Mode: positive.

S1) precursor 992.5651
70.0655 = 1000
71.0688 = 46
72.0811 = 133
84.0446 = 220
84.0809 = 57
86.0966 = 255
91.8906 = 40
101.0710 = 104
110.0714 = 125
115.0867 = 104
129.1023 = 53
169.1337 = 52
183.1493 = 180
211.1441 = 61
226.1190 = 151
Low-mass fragments fit 86.0966 C5H12N+, 84.0446 C4H6NO+, 70.0655 C4H8N+. Possible markers: 86.0966 (leucine or isoleucine immonium), 84.0446 (glutamate or glutamine fragment), 70.0655 (proline immonium). Formula: undetermined. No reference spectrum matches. RT = 4.0 min

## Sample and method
Source: Homo sapiens
Acquired on: Q Exactive
Study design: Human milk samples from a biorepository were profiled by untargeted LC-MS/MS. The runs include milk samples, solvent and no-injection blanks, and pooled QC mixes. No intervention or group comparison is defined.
Material: human milk
